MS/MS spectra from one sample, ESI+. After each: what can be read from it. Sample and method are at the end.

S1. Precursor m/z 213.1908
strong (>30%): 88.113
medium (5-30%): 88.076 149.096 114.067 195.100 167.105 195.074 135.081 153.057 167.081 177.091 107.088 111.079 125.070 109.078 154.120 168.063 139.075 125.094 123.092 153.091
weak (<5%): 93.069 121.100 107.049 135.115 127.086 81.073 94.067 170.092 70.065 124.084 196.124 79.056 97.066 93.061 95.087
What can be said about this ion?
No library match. No formula scored well. RT 0.4 min.

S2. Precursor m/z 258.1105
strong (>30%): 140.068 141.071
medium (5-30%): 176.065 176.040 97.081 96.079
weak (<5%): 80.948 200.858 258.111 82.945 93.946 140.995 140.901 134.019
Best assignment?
Composition C8H21NO6P+; not identified further. This scan alone may not settle the call. RT 0.4 min.

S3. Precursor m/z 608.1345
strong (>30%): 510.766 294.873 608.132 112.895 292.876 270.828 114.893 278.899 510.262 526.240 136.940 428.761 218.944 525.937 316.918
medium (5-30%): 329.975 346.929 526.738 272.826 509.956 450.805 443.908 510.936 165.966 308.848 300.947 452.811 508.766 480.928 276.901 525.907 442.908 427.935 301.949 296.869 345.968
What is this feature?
Likely inorganic or metal-containing ion. RT 0.4 min.

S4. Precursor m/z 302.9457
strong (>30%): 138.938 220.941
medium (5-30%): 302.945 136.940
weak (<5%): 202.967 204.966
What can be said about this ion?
Likely inorganic or metal-containing ion. RT 0.4 min.

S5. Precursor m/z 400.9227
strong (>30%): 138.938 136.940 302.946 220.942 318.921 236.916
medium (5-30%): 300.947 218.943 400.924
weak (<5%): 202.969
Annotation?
Likely inorganic or metal-containing ion. RT 0.4 min.

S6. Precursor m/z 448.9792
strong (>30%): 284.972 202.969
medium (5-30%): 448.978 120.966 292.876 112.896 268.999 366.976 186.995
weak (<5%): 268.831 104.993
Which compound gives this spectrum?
Likely inorganic or metal-containing ion. RT 0.4 min.

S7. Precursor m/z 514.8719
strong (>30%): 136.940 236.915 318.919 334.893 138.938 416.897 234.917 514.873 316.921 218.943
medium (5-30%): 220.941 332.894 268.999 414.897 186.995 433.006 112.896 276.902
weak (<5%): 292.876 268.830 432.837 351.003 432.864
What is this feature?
Likely inorganic or metal-containing ion. RT 0.4 min.

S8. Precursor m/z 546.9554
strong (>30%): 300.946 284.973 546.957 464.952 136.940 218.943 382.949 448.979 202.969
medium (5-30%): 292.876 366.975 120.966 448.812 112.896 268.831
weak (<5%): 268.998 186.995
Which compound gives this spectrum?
Likely inorganic or metal-containing ion. RT 0.4 min.

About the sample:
Organism: Ovis aries
This injection: dose: high; treatment: gestational BPA; material: plasma
Title: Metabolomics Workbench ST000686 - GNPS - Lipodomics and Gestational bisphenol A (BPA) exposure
Keywords: Metabolomics Workbench, ST000686, MS analysis
MassIVE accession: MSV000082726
